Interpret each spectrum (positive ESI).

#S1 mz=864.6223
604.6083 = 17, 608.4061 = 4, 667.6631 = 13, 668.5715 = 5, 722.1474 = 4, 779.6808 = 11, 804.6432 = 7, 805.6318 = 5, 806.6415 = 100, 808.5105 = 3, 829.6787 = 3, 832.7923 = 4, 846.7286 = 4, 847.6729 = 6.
Tentative composition C46H90NO11S+. Eluted at 1039 s.

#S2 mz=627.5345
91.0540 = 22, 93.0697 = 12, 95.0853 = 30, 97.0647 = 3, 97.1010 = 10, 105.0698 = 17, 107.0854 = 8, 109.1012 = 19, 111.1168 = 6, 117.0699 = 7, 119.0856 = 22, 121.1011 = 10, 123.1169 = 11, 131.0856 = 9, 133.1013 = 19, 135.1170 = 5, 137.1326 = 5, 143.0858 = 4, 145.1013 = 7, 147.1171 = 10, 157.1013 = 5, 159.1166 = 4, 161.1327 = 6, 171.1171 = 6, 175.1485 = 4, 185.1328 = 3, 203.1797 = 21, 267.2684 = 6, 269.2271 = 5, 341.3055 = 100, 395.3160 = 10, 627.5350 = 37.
Tentative composition C41H71O4+. Eluted at 1040 s.
Peak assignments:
  627.5350 C41H71O4+ (precursor)
  395.3160 C24H43O4+
  341.3055 C21H41O3+
  269.2271 C20H29+
  267.2684 C18H35O+
  203.1797 C15H23+
  175.1485 C13H19+
  171.1171 C13H15+
  161.1327 C12H17+
  157.1013 C12H13+
  147.1171 C11H15+
  145.1013 C11H13+
  137.1326 C10H17+
  135.1170 C10H15+
  133.1013 C10H13+
  131.0856 C10H11+
  123.1169 C9H15+
  121.1011 C9H13+
  119.0856 C9H11+
  117.0699 C9H9+
  111.1168 C8H15+
  109.1012 C8H13+
  107.0854 C8H11+
  105.0698 C8H9+
  97.1010 C7H13+
  95.0853 C7H11+
  93.0697 C7H9+
  91.0540 C7H7+

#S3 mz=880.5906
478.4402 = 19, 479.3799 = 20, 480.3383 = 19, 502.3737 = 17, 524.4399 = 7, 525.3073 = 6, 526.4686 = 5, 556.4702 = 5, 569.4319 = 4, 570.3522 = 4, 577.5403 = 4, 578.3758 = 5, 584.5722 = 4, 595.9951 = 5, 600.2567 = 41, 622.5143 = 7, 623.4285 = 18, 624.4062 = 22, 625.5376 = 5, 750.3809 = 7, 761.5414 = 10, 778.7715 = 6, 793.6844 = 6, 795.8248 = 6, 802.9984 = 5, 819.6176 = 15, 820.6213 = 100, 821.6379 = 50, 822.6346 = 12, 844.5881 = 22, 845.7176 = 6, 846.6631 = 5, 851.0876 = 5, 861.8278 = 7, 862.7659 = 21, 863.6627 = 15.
Tentative composition C45H87NO13P+. A better scan would help confirm this. Eluted at 1044 s.

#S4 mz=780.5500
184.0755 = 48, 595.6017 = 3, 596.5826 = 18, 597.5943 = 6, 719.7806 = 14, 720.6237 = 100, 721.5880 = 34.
Tentative composition C44H79NO8P+. A better scan would help confirm this. Much of the strong signal is not assigned to this ion. Eluted at 1057 s.

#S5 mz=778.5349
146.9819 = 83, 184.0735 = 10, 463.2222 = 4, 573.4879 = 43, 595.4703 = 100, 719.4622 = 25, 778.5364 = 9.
Tentative composition C42H78NNaO8P+. Confidence 0.51. Eluted at 1067 s.
Peak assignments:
  778.5364 C42H78NNaO8P+ (precursor)
  719.4622 C39H69NaO8P+ loss of C3H9N
  463.2222 C23H37NaO6P+
  146.9819 C2H5NaO4P+

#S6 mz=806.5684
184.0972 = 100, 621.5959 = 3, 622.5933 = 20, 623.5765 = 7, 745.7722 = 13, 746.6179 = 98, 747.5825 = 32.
Tentative composition C46H81NO8P+. A better scan would help confirm this. Eluted at 1070 s.

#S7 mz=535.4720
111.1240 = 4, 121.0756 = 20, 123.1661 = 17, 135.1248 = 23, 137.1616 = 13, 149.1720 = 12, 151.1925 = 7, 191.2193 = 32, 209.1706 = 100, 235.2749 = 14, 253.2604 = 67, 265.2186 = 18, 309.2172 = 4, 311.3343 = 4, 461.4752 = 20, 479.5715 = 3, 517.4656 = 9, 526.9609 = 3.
Ion formula C34H63O4+; adduct and structure open. A better scan would help confirm this. Much of the strong signal is not assigned to this ion. Eluted at 1080 s.

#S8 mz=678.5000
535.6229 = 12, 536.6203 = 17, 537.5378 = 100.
Reads as inorganic or metal-containing ion. Confidence 0.80. Eluted at 1084 s.

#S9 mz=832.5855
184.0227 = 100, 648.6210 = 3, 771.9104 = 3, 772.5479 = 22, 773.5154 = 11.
Ion formula C48H83NO8P+; adduct and structure open. A better scan would help confirm this. Eluted at 1124 s.

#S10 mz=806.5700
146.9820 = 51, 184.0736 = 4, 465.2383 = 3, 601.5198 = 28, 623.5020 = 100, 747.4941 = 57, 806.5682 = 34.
Probably PC 36:3, C44H82NO8P, as [M+Na]+. Confidence 0.83. Eluted at 1146 s.
Peak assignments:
  806.5682 C44H82NNaO8P+ (precursor)
  747.4941 C41H73NaO8P+ loss of C3H9N
  601.5198 C39H69O4+
  146.9820 C2H5NaO4P+

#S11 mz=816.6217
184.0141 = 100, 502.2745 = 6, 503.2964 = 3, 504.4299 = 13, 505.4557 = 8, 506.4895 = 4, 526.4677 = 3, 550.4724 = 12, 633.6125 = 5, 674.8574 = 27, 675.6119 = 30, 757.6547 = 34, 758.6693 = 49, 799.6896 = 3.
Tentative composition C44H87N3O8P+. Another ion of the same compound would help confirm this. Eluted at 1153 s.

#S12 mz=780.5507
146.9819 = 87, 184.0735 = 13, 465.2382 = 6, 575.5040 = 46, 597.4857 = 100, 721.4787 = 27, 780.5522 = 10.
Ion C42H80NNaO8P+, likely [M+Na]+ of C42H80NO8P; structure open. Confidence 0.83. Eluted at 1156 s.
Peak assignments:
  780.5522 C42H80NNaO8P+ (precursor)
  721.4787 C39H71NaO8P+ loss of C3H9N
  575.5040 C37H67O4+
  465.2382 C23H39NaO6P+
  146.9819 C2H5NaO4P+

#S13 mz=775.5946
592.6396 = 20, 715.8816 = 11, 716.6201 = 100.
Tentative composition C42H84N2O8P+. A better scan would help confirm this. Eluted at 1162 s.

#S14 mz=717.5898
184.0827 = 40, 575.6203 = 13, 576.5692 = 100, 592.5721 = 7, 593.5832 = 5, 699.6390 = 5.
Probably SM 35:1;O2, C40H81N2O6P, as [M+H]+. A better scan would help confirm this. Confidence 0.77. Eluted at 1166 s.
Peak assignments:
  576.5692 C38H74NO2+ loss of C2H8NO4P

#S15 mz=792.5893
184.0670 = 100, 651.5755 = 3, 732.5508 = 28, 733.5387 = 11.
Tentative composition C46H83NO7P+. A better scan would help confirm this. Much of the strong signal is not assigned to this ion. Eluted at 1168 s.

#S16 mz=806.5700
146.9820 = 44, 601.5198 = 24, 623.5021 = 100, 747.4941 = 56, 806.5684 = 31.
Probably PC 36:3, C44H82NO8P, as [M+Na]+. Confidence 0.83. Eluted at 1168 s.
Peak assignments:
  806.5684 C44H82NNaO8P+ (precursor)
  747.4941 C41H73NaO8P+ loss of C3H9N
  601.5198 C39H69O4+
  146.9820 C2H5NaO4P+

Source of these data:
Organism: Homo sapiens
Instrument: LTQ Velos ETD
Study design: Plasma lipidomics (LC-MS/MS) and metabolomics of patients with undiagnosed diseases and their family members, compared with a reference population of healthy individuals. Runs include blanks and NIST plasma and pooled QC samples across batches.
Method: LC-MS/MS lipidomics, positive mode
Material: blood plasma
Dataset: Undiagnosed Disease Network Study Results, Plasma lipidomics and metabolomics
